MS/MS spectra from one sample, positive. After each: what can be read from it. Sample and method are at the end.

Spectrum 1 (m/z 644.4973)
strong (>30%): 89.0598 [C4H9O2+] 133.0860 [C6H13O3+]
medium (5-30%): 57.0703 [C4H9+] 71.0858 [C5H11+] 85.1012 [C6H13+] 87.0443 [C4H7O2+] 117.0912 [C6H13O2+] 149.0603 [C9H9O2+] 177.1122 [C8H17O4+]
weak (<5%): 73.0651 [C4H9O+] 97.1014 [C7H13+]
Call: [M+NH4]+ of C32H66O11; a weak lead is CCCCCCCCCCCCOCCOCCOCCOCCOCCOCCOCCOCCOCCOCCO or something close to it. Class: Organooxygen compounds. Eluted at 4.6 min.
Chance of each structure for C32H66O11 [M+NH4]+: CCCCCCCCCCCCOCCOCCOCCOCCOCCOCCOCCOCCOCCOCCO, p=0.54; something else, p=0.46

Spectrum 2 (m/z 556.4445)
strong (>30%): 89.0598 [C4H9O2+] 133.0859 [C6H13O3+]
medium (5-30%): 71.0859 [C5H11+] 87.0440 [C4H7O2+] 90.9767 177.1123 [C8H17O4+] 226.9522 371.2278 [C16H35O9+]
Call: [M+NH4]+ of C28H58O9; a weak lead is Octaethylene glycol monododecyl ether, CCCCCCCCCCCCOCCOCCOCCOCCOCCOCCOCCOCCO or something close to it. Class: Organooxygen compounds. Eluted at 4.6 min.
Chance of each structure for C28H58O9 [M+NH4]+: Octaethylene glycol monododecyl ether, CCCCCCCCCCCCOCCOCCOCCOCCOCCOCCOCCOCCO, p=0.59; something else, p=0.41

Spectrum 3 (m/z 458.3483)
strong (>30%): 71.0859 [C5H11+] 85.1013 [C6H13+] 89.0598 121.0648 [C8H9O+] 133.0860 165.0913 [C10H13O2+] 315.1801 [C16H27O6+]
medium (5-30%): 57.0705 [C4H9+] 90.9767 93.0698 [C7H9+] 109.1016 [C8H13+] 128.9538 147.0803 [C10H11O+] 177.1126 209.1174 [C12H17O3+] 247.2046 [C17H27O+] 291.2307 316.1837 441.3192 [C25H45O6+ loss of NH3]
weak (<5%): 83.0858 [C6H11+] 292.2374 447.3474
Call: [M+NH4]+ of C25H44O6; a weak lead is CCCCCCCCCc1ccc(OCCOCCOCCOCCOCCO)cc1 or something close to it. Class: Benzene and substituted derivatives. Eluted at 4.5 min.
Chance of each structure for C25H44O6 [M+NH4]+: CCCCCCC(C)(C)c1ccc(OCCOCCOCCOCCOCCO)cc1, p=0.28; CCCCCCCCCc1ccc(OCCOCCOCCOCCOCCO)cc1, p=0.14; something else, p=0.58

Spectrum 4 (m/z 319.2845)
strong (>30%): 89.0234 [C3H5O3+] 89.0598 145.0860 [C7H13O3+]
medium (5-30%): 57.0704 [C4H9+] 71.0131 [C3H3O2+] 71.0859 [C5H11+] 85.1013 [C6H13+] 133.0860 151.0964 [C6H15O4+]
Call: [M+H]+ of C18H38O4; a weak lead is Triethylene Glycol Monododecyl Ether, CCCCCCCCCCCCOCCOCCOCCO or something close to it. Eluted at 4.7 min.
Chance of each structure for C18H38O4 [M+H]+: Triethylene Glycol Monododecyl Ether, CCCCCCCCCCCCOCCOCCOCCO, p=0.61; something else, p=0.39

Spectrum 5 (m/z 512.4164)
strong (>30%): 57.0704 [C4H9+] 89.0598 [C4H9O2+] 133.0860 [C6H13O3+]
medium (5-30%): 71.0859 [C5H11+] 73.0652 [C4H9O+] 85.1014 [C6H13+] 117.0910 [C6H13O2+] 177.1124 [C8H17O4+] 327.2010 [C14H31O8+] 495.3880 [C26H55O8+ loss of NH3]
weak (<5%): 97.1012 [C7H13+] 257.2476 [C16H33O2+] 447.3469
Call: [M+NH4]+ of C26H54O8; a weak lead is Dodecylheptaglycol, CCCCCCCCCCCCOCCOCCOCCOCCOCCOCCOCCO or something close to it. Class: Organooxygen compounds. Eluted at 4.6 min.
Chance of each structure for C26H54O8 [M+NH4]+: Dodecylheptaglycol, CCCCCCCCCCCCOCCOCCOCCOCCOCCOCCOCCO, p=0.54; something else, p=0.46

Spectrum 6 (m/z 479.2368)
strong (>30%): 123.1170 [C9H15+] 141.0159 [C4H6NaO4+] 263.1252 310.1258 [C13H21NNaO6+] 432.2360 479.2370 [C22H36N2NaO8+ (precursor)]
medium (5-30%): 57.0704 [C4H9+] 64.9778 80.9480 81.0701 [C6H9+] 89.0599 [C4H9O2+] 90.9767 133.0860 [C6H13O3+] 216.9233 264.1295 311.1299 385.2365 433.2393
weak (<5%): 87.0438 [C4H7O2+] 226.9527 283.1733 370.4481
Call: Ion C22H36N2NaO8+, likely [M+Na]+ of C22H36N2O8; structure open. Class: Prenol lipids. Eluted at 4.6 min.

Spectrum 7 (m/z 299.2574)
strong (>30%): 55.0548 [C4H7+] 57.0705 [C4H9+] 69.0703 [C5H9+] 71.0858 [C5H11+] 81.0701 [C6H9+] 83.0857 [C6H11+] 85.1014 [C6H13+] 89.0598 90.9767 95.0856 [C7H11+] 97.1012 [C7H13+] 109.1012 [C8H13+] 111.1169 [C8H15+] 123.1169 [C9H15+] 133.1012 [C10H13+] 162.9976 245.2266 [C18H29+ loss of 3 H2O] 263.2369 [C18H31O+ loss of 2 H2O] 299.2572 [C18H35O3+ (precursor)]
medium (5-30%): 67.0547 [C5H7+] 99.0806 [C6H11O+] 147.1173 [C11H15+]
Call: Ion C18H35O3+, likely [M+H]+ of C18H34O3; structure open. Class: Fatty Acyls. Eluted at 4.6 min.
Chance of each structure for C18H34O3 [M+H]+: 9-Oxooctadecanoic acid, CCCCCCCCCC(=O)CCCCCCCC(=O)O, p=0.30; 10-Oxooctadecanoic acid, CCCCCCCCC(=O)CCCCCCCCC(=O)O, p=0.05; FA 18:1+1O, CCCCCCCCC1OC1CCCCCCCC(=O)O, p=0.04; something else, p=0.61

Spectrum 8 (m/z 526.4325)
strong (>30%): 57.0704 [C4H9+] 71.0859 [C5H11+] 85.1014 [C6H13+] 89.0598 133.0860
medium (5-30%): 111.1171 [C8H15+] 177.1123 327.2010 [C14H31O8+] 509.4046 [C27H57O8+ loss of NH3]
weak (<5%): 69.0703 [C5H9+] 87.0442 [C4H7O2+] 99.1169 [C7H15+] 117.0908 [C6H13O2+] 134.0891
Call: [M+NH4]+ of C27H56O8; a weak lead is CCCCCCCCCCCCCOCCOCCOCCOCCOCCOCCOCCO or something close to it. Class: Organooxygen compounds. Eluted at 4.6 min.
Chance of each structure for C27H56O8 [M+NH4]+: CCCCCCCCCCCCCOCCOCCOCCOCCOCCOCCOCCO, p=0.69; CC(C)CCCCCCCCCCOCCOCCOCCOCCOCCOCCOCCO, p=0.04; something else, p=0.27

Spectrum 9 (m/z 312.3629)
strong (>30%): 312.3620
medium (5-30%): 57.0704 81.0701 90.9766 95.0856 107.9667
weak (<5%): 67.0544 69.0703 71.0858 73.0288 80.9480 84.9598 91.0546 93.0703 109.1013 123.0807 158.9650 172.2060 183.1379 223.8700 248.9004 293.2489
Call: Fragments with one fitting formula: 172.2060 C11H26N+, 109.1013 C8H13+, 95.0856 C7H11+, 93.0703 C7H9+, 91.0546 C7H7+, 81.0701 C6H9+, 73.0288 C3H5O2+, 71.0858 C5H11+, 69.0703 C5H9+, 67.0544 C5H7+, 57.0704 C4H9+. Often a marker: 91.0546 (benzyl or tropylium); isomers are possible. Eluted at 4.6 min.

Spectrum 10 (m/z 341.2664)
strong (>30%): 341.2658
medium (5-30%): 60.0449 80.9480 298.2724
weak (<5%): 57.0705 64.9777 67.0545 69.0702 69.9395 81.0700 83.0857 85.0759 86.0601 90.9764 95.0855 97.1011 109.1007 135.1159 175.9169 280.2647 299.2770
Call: Composition C18H38NaO4+; not identified further. Another ion of the same compound would help confirm this. Eluted at 4.7 min.

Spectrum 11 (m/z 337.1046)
strong (>30%): 89.0598 337.1044 [C18H18NaO5+ (precursor)]
medium (5-30%): 57.0704 [C4H9+] 71.0859 [C5H11+] 85.1014 [C6H13+] 133.0859 151.0966 319.2847
weak (<5%): 80.9481 90.0629 107.0703 [C4H11O3+] 152.0999 297.2397
Call: Tentatively Diethylene glycol dibenzoate, O=C(OCCOCCOC(=O)c1ccccc1)c1ccccc1 (C18H18O5, [M+Na]+). Another ion of the same compound would help confirm this. Eluted at 4.7 min.

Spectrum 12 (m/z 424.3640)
strong (>30%): 89.0598 133.0860
medium (5-30%): 57.0704 [C4H9+] 71.0859 [C5H11+] 85.1014 [C6H13+] 90.9768 177.1124 180.9897 239.1492 [C10H23O6+] 407.3369 [C22H47O6+ loss of NH3] 408.3402
weak (<5%): 151.0967 [C6H15O4+] 220.9347
Call: [M+NH4]+ of C22H46O6; a weak lead is Laureth-5, CCCCCCCCCCCCOCCOCCOCCOCCOCCO or something close to it. Class: Organooxygen compounds. Eluted at 4.7 min.
Chance of each structure for C22H46O6 [M+NH4]+: Laureth-5, CCCCCCCCCCCCOCCOCCOCCOCCOCCO, p=0.69; CCCCCC(C)CCCCCOCCOCCOCCOCCOCCO, p=0.07; CCCCCCCCC(C)CCOCCOCCOCCOCCOCCO, p=0.06; CCCCCCC(C)CCCCOCCOCCOCCOCCOCCO, p=0.03; something else, p=0.15

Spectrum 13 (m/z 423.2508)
strong (>30%): 180.9897 [C4H6O6P+]
medium (5-30%): 152.9948 [C3H6O5P+] 162.9792 [C4H4O5P+] 237.0523 [C8H14O6P+]
weak (<5%): 181.9930 199.0002 [C4H8O7P+]
Call: Tentatively dibutyl 2-dibutoxyphosphorylbutanedioate, CCCCOC(=O)CC(C(=O)OCCCC)P(=O)(OCCCC)OCCCC (C20H39O7P, [M+H]+). Class: Organic phosphonic acids and derivatives. Eluted at 4.7 min.
Chance of each structure for C20H39O7P [M+H]+: dibutyl 2-dibutoxyphosphorylbutanedioate, CCCCOC(=O)CC(C(=O)OCCCC)P(=O)(OCCCC)OCCCC, p=0.63; something else, p=0.37

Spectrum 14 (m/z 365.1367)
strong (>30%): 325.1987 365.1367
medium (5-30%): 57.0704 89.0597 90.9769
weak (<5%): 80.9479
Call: Best ion formula, uncertain: C20H22NaO5+. Another ion of the same compound would help confirm this. Eluted at 4.7 min.

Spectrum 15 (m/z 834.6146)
strong (>30%): 89.0599 [C4H9O2+] 133.0860 [C6H13O3+]
medium (5-30%): 57.0704 [C4H9+] 71.0859 [C5H11+] 73.0651 [C4H9O+] 85.1014 [C6H13+] 87.0441 [C4H7O2+] 117.0912 [C6H13O2+] 177.1122 [C8H17O4+]
Call: Ion C41H88NO15+, likely [M+NH4]+ of C41H84O15; structure open. Class: Organooxygen compounds. Eluted at 4.7 min.
Chance of each structure for C41H84O15 [M+NH4]+: CCCCCCCCCCCCCOCCOCCOCCOCCOCCOCCOCCOCCOCCOCCOCCOCCOCCOCCO, p=0.28; CC(C)CCCCCCCCCCOCCOCCOCCOCCOCCOCCOCCOCCOCCOCCOCCOCCOCCOCCO, p=0.06; something else, p=0.66

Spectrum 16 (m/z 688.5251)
strong (>30%): 89.0598 [C4H9O2+] 133.0860 [C6H13O3+]
medium (5-30%): 57.0704 [C4H9+] 64.9777 71.0859 [C5H11+] 73.0652 [C4H9O+] 85.1013 [C6H13+] 177.1126 [C8H17O4+]
weak (<5%): 87.0440 [C4H7O2+]
Call: [M+NH4]+ of C34H70O12; a weak lead is CCCCCCCCCCCCOCCOCCOCCOCCOCCOCCOCCOCCOCCOCCOCCO or something close to it. Class: Organooxygen compounds. Eluted at 4.6 min.
Chance of each structure for C34H70O12 [M+NH4]+: CCCCCCCCCCCCOCCOCCOCCOCCOCCOCCOCCOCCOCCOCCOCCO, p=0.57; something else, p=0.43

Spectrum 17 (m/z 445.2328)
strong (>30%): 445.2328 [C20H39NaO7P+ (precursor)]
medium (5-30%): 179.0680 [C8H12NaO3+] 259.0341 [C8H13NaO6P+] 315.0961 [C12H21NaO6P+] 333.1071 [C12H23NaO7P+] 343.1649 389.1703 [C16H31NaO7P+ loss of C4H8]
weak (<5%): 90.9767 177.0289 [C4H11NaO4P+] 180.0715 202.9716 [C4H5NaO6P+] 231.0394 [C7H13NaO5P+] 260.0373 277.0446 [C8H15NaO7P+] 287.1019 [C11H21NaO5P+] 289.1174 [C11H23NaO5P+] 316.0996 344.1686 345.1809 371.1601 [C16H29NaO6P+ loss of C4H10O] 372.1633 390.1745
Call: Tentatively dibutyl 2-dibutoxyphosphorylbutanedioate, CCCCOC(=O)CC(C(=O)OCCCC)P(=O)(OCCCC)OCCCC (C20H39O7P, [M+Na]+). Class: Organic phosphonic acids and derivatives. Eluted at 4.7 min.
Chance of each structure for C20H39O7P [M+Na]+: dibutyl 2-dibutoxyphosphorylbutanedioate, CCCCOC(=O)CC(C(=O)OCCCC)P(=O)(OCCCC)OCCCC, p=0.54; CC(C)COC(=O)CC(C(=O)OCC(C)C)P(=O)(OCC(C)C)OCC(C)C (in silico), p=0.06; something else, p=0.40

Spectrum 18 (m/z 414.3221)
strong (>30%): 71.0860 [C5H11+] 89.0598 90.9766 119.0857 [C9H11+] 121.0650 [C8H9O+] 133.0854 165.0916 [C10H13O2+] 271.1540 [C14H23O5+]
medium (5-30%): 57.0704 [C4H9+] 80.9480 82.9451 85.1013 [C6H13+] 93.0700 [C7H9+] 147.0805 [C10H11O+] 209.1174 [C12H17O3+] 247.2039 272.1568 345.2367 397.2957 [C23H41O5+ loss of NH3]
weak (<5%): 87.0439 [C4H7O2+] 166.0947 220.9344
Call: [M+NH4]+ of C23H40O5; a weak lead is nonoxynol 4, CCCCCCCCCc1ccc(OCCOCCOCCOCCO)cc1 or something close to it. Eluted at 4.6 min.
Chance of each structure for C23H40O5 [M+NH4]+: CCCCCCC(C)(C)c1ccc(OCCOCCOCCOCCO)cc1, p=0.30; nonoxynol 4, CCCCCCCCCc1ccc(OCCOCCOCCOCCO)cc1, p=0.19; something else, p=0.51

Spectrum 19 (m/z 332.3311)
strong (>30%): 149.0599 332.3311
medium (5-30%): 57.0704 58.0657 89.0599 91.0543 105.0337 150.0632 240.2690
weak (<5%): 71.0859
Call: Composition C23H42N+; not identified further. Some main peaks are unassigned, so the spectrum may be mixed. Eluted at 4.7 min.

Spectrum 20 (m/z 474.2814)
strong (>30%): 55.0548 [C4H7+] 56.0500 [C3H6N+] 84.0446 [C4H6NO+] 122.1091 123.1170 [C9H15+] 125.0963 [C8H13O+]
medium (5-30%): 56.0626 57.0704 [C4H9+] 59.0497 [C3H7O+] 64.9779 81.0700 [C6H9+] 83.0494 [C5H7O+] 83.0856 [C6H11+] 85.1013 [C6H13+] 86.0600 [C4H8NO+] 89.0598 [C4H9O2+] 107.0856 [C8H11+] 140.1194 152.1073 [C9H14NO+] 170.1179 [C9H16NO2+] 200.9518 447.3460
Call: Ion C22H40N3O8+, likely [M+NH4]+ of C22H36N2O8; structure open. Another ion of the same compound would help confirm this. Eluted at 4.6 min.

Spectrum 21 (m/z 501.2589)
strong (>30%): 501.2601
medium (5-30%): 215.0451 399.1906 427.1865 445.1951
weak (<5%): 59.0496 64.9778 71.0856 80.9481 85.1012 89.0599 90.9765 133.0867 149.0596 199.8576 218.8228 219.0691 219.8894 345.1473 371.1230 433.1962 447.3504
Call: Neutral losses: C4H8 to 445.1951, C5H8 to 433.1962. Fragments with one fitting formula: 133.0867 C6H13O3+, 89.0599 C4H9O2+, 85.1012 C6H13+, 71.0856 C5H11+, 59.0496 C3H7O+. Often a marker: 133.0867 (polyethylene glycol unit), 89.0599 (polyethylene glycol unit); isomers are possible. Tentative formulas, best first: C27H37N2O7+, score 0.09. Eluted at 4.7 min.

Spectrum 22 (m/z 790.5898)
strong (>30%): 57.0704 [C4H9+] 71.0859 [C5H11+] 89.0598 [C4H9O2+] 133.0860 [C6H13O3+]
medium (5-30%): 69.0703 [C5H9+] 73.0650 [C4H9O+] 85.1013 [C6H13+] 87.0442 [C4H7O2+] 117.0910 [C6H13O2+] 177.1123 [C8H17O4+]
weak (<5%): 99.1169 [C7H15+] 113.1323 [C8H17+] 131.0703 [C6H11O3+] 447.3469
Call: Ion C39H84NO14+, likely [M+NH4]+ of C39H80O14; structure open. Class: Organooxygen compounds. Eluted at 4.5 min.
Chance of each structure for C39H80O14 [M+NH4]+: CCCCCCCCCCCCCOCCOCCOCCOCCOCCOCCOCCOCCOCCOCCOCCOCCOCCO, p=0.26; CC(C)CCCCCCCCCCOCCOCCOCCOCCOCCOCCOCCOCCOCCOCCOCCOCCOCCO, p=0.05; something else, p=0.69

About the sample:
Mass spectrometer: Q Exactive
Sample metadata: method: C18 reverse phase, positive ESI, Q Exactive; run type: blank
Keywords: SEED, untargeted metabolomics, fecal
